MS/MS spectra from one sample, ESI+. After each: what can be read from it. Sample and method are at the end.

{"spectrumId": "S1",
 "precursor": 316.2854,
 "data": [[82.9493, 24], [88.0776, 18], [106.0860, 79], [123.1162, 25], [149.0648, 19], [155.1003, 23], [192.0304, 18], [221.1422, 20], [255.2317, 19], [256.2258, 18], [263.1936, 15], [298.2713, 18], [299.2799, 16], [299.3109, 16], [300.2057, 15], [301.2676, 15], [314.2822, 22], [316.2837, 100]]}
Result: Likely N,N-bis(2-hydroxyethyl)tetradecanamide, CCCCCCCCCCCCCC(=O)N(CCO)CCO or a close isomer (C18H37NO3, [M+H]+). Retention 6.1 min.

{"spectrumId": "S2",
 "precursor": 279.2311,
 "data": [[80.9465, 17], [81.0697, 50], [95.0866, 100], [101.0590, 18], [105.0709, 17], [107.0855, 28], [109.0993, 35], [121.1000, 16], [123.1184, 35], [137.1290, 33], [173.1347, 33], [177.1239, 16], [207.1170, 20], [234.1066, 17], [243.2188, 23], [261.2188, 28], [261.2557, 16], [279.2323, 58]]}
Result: The ion is C18H31O2+. Retention 6.1 min.

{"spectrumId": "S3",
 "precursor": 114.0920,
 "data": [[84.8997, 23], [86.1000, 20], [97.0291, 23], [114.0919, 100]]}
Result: Tentative composition C6H12NO+. A better scan would help confirm this. Retention 6.2 min.

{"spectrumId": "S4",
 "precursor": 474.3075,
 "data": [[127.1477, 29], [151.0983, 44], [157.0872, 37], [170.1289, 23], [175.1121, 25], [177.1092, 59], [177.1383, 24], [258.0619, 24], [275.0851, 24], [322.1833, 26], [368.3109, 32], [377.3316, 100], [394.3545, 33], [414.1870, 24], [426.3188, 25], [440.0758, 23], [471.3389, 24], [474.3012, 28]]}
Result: Tentative composition C21H48NO8S+. A better scan would help confirm this. Much of the strong signal is not assigned to this ion. Retention 6.2 min.

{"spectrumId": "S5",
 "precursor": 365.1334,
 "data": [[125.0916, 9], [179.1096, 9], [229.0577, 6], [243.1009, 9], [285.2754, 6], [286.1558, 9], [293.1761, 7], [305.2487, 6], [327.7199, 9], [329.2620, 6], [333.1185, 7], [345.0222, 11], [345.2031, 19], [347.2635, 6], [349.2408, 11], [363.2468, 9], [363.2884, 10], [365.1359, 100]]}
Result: Tentative composition C20H22NaO5+. Another ion of the same compound would help confirm this. Retention 6.2 min.

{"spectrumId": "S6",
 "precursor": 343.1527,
 "data": [[105.0338, 38, "C7H5O+"], [106.0358, 11], [106.0862, 8], [106.8471, 5], [145.0583, 5], [163.0755, 100, "C10H11O2+ (C10H12O3 lost)"], [164.0780, 10], [201.0680, 4], [210.0743, 4], [240.2356, 7], [283.2661, 8], [309.2384, 4]]}
Result: Likely Di(propylene glycol) dibenzoate, CC(COCC(C)OC(=O)c1ccccc1)OC(=O)c1ccccc1 or a close isomer (C20H22O5, [M+H]+). A better scan would help confirm this. Estimated probability 0.70. Retention 6.3 min.
Structure candidates for C20H22O5 [M+H]+, most likely first: Di(propylene glycol) dibenzoate, CC(COCC(C)OC(=O)c1ccccc1)OC(=O)c1ccccc1, p=0.47; 2-(2-benzoyloxypropoxy)propyl benzoate, CC(COC(=O)c1ccccc1)OCC(C)OC(=O)c1ccccc1, p=0.05; 3-(3-benzoyloxypropoxy)propyl benzoate, O=C(OCCCOCCCOC(=O)c1ccccc1)c1ccccc1, p=0.05; not listed, p=0.43

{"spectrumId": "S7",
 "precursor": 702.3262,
 "data": [[105.0333, 5, "C7H5O+"], [163.0758, 100, "C10H11O2+"], [164.0794, 8], [343.1534, 32, "C20H23O5+"], [344.1562, 6], [360.1870, 4, "C13H30NO10+"], [361.1796, 5, "C24H25O3+"], [365.1368, 10, "C22H21O5+"]]}
Result: Ion C40H48NO10+, likely [2M+NH4]+ of C20H22O5; structure open. Another ion of the same compound would help confirm this. Estimated probability 0.81. Retention 6.3 min.

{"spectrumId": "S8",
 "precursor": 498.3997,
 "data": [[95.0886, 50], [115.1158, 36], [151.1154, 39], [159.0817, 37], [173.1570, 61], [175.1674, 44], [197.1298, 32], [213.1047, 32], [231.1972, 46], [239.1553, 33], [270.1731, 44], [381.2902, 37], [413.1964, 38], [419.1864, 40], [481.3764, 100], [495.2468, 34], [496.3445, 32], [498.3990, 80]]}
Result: The ion is C25H56NO8+. A better scan would help confirm this. Much of the strong signal is not assigned to this ion. Retention 6.2 min.

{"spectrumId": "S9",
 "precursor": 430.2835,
 "data": [[85.1014, 14, "C6H13+"], [127.1462, 11], [133.0845, 15, "C6H13O3+"], [151.0953, 46, "C6H15O4+"], [160.8544, 10], [216.9351, 10], [233.0525, 10], [312.7478, 12], [333.2989, 100, "C19H41O4+ (H3NO3S lost)"], [333.3703, 10], [334.3013, 34], [335.3064, 22], [351.2573, 10, "C18H39O4S+ (CH5NO3 lost)"], [351.3266, 12], [380.2407, 12], [389.1695, 11], [405.1703, 10], [413.2477, 10]]}
Result: [M+NH4]+ of C19H40O7S; a weak lead is 2-[2-(2-tridecoxyethoxy)ethoxy]ethyl hydrogen sulfate, CCCCCCCCCCCCCOCCOCCOCCOS(=O)(=O)O or something close to it. Class: Organic sulfuric acids and derivatives. A better scan would help confirm this. Estimated probability 0.61. Retention 6.2 min.
Structure candidates for C19H40O7S [M+NH4]+, most likely first: 2-[2-(2-tridecoxyethoxy)ethoxy]ethyl hydrogen sulfate, CCCCCCCCCCCCCOCCOCCOCCOS(=O)(=O)O, p=0.61; not listed, p=0.39

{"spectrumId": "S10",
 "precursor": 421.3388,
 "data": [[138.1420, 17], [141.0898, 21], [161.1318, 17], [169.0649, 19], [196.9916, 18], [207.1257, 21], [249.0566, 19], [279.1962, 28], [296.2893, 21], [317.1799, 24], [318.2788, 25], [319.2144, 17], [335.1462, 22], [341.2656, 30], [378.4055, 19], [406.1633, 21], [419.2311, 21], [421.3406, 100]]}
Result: Tentative composition C23H46N2NaO3+. A better scan would help confirm this. Much of the strong signal is not assigned to this ion. Retention 6.0 min.

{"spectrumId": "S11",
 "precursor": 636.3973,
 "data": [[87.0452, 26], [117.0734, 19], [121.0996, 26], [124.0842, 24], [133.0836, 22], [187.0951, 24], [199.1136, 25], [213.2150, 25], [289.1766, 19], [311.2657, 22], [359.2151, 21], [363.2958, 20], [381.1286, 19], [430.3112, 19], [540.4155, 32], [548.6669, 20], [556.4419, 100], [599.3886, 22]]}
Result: Mass differences fit SO3 to 556.4419. Small ions: 87.0452 C4H7O2+. No confident formula. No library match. Retention 6.1 min.

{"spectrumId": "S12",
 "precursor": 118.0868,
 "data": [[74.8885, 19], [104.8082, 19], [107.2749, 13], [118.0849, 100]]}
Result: Tentative composition C5H12NO2+. A better scan would help confirm this. Retention 6.1 min.

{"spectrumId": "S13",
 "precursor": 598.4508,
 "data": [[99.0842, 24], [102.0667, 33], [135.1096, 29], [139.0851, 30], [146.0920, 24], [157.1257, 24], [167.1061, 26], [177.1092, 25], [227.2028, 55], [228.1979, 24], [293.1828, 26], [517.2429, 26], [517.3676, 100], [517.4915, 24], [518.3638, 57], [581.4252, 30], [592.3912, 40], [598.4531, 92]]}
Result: The ion is C30H64NO10+. A better scan would help confirm this. Much of the strong signal is not assigned to this ion. Retention 6.2 min.

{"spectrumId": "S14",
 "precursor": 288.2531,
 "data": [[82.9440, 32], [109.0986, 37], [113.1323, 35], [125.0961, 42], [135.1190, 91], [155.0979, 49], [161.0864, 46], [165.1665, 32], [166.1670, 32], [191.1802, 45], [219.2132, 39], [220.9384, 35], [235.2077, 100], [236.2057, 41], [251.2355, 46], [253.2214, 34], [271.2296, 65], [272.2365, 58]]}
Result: Tentative composition C16H34NO3+. Much of the strong signal is not assigned to this ion. Retention 6.0 min.

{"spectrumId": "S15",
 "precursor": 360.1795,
 "data": [[105.0346, 24, "C7H5O+"], [163.0755, 100, "C10H11O2+ (C10H15NO3 lost)"], [164.0781, 10], [305.2417, 5]]}
Result: The ion is C20H26NO5+. A better scan would help confirm this. Estimated probability 0.91. Retention 6.1 min.

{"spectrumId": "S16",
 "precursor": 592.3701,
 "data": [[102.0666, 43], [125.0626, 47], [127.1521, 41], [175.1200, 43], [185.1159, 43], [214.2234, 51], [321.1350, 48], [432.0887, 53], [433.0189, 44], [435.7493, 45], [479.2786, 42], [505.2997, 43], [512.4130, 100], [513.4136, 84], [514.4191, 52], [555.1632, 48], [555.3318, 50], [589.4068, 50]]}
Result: Tentative composition C26H58NO11S+. A better scan would help confirm this. Retention 6.1 min.

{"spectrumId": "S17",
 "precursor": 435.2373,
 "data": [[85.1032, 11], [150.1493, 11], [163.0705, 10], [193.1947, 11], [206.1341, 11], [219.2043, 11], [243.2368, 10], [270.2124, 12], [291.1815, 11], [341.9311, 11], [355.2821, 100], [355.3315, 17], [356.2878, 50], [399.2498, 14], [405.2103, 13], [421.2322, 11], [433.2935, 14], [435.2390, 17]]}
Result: Tentative composition C19H40NaO7S+. A better scan would help confirm this. Much of the strong signal is not assigned to this ion. Retention 6.2 min.

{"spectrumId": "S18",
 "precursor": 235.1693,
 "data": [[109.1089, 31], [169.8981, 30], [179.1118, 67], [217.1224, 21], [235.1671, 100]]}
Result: Tentative composition C15H23O2+. A better scan would help confirm this. Much of the strong signal is not assigned to this ion. Retention 6.1 min.

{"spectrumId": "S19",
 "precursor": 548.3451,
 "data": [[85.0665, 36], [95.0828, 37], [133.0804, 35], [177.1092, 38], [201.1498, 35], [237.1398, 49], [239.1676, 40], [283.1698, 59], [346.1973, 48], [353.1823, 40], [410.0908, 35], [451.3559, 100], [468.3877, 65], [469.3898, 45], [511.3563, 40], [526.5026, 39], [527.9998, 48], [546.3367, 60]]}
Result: Tentative composition C24H54NO10S+. A better scan would help confirm this. Much of the strong signal is not assigned to this ion. Retention 6.1 min.

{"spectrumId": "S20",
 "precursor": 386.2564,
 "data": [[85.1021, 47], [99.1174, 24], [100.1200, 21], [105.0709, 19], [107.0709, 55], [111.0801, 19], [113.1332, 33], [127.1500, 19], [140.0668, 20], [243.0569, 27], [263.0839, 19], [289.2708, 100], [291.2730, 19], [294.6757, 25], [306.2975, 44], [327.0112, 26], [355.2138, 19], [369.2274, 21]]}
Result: Mass differences fit NH3 to 369.2274, CH5N to 355.2138, SO3 to 306.2975. Small ions: 113.1332 C8H17+, 105.0709 C8H9+, 99.1174 C7H15+, 85.1021 C6H13+. No confident formula. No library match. Retention 6.1 min.

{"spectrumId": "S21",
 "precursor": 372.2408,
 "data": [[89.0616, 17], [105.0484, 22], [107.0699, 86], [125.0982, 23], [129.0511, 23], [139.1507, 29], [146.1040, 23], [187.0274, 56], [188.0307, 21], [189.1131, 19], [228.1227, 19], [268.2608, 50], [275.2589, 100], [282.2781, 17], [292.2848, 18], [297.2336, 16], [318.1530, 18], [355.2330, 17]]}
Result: Tentative composition C16H38NO6S+. A better scan would help confirm this. Retention 6.2 min.

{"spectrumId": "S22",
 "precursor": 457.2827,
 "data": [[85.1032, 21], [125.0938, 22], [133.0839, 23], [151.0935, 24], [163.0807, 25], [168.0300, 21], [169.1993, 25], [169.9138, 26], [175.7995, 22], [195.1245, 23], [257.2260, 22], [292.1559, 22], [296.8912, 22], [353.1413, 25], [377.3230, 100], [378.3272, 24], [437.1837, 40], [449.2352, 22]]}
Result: The ion is C21H45O8S+. A better scan would help confirm this. Much of the strong signal is not assigned to this ion. Retention 6.2 min.

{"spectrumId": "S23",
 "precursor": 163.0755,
 "data": [[78.9504, 9], [104.0484, 9], [105.0339, 100, "C7H5O+ (C3H6O lost)"], [106.0348, 8], [143.9995, 6], [163.0753, 77, "precursor"]]}
Result: Ion C10H11O2+, likely [M+H]+ of C10H10O2; structure open. Estimated probability 0.74. Retention 6.3 min.
Structure candidates for C10H10O2 [M+H]+, most likely first: 1-(7-methoxycyclohepta-1,3,4,6-tetraen-1-yl)ethanone, COC1=CC=C=CC=C1C(C)=O, p=0.16; Benzoylacetone, CC(=O)CC(=O)c1ccccc1, p=0.13; Allyl benzoate, C=CCOC(=O)c1ccccc1, p=0.12; not listed, p=0.59

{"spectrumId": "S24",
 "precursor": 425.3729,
 "data": [[322.3105, 100, "C21H40NO+ (C4H9NO2 lost)"], [323.3123, 20], [425.3760, 17, "precursor"]]}
Result: Ion C25H49N2O3+, likely [M+H]+ of C25H48N2O3; structure open. A better scan would help confirm this. Estimated probability 0.76. Retention 6.1 min.
Structure candidates, most likely first: CCCCCCCCC=CCCCCCCCC(=O)NCCC[N+](C)(C)CC(=O)[O-] as [M+H]+, p=0.14; CCCCCCCCC=CCCCCCCCC(=O)NCCC[N+](C)(C)CC(=O)O as [M]+, p=0.06; not listed, p=0.80

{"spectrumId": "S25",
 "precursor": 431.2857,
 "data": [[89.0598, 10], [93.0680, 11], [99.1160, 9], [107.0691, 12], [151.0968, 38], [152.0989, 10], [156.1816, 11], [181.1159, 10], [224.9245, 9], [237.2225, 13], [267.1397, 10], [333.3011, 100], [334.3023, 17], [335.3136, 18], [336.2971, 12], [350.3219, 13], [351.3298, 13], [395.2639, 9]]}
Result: Mass differences fit SO3 to 351.3298. Small ions: 107.0691 C4H11O3+, 99.1160 C7H15+, 89.0598 C4H9O2+. No confident formula. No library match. Retention 6.2 min.

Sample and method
Species: Homo sapiens
Mass spectrometer: maXis
Time: week 5.5
Material: skin swab, Arm
Clinical group: healthy
Treatment: common beauty products applied
Method: C18 positive ESI, maXis Q-TOF
Study: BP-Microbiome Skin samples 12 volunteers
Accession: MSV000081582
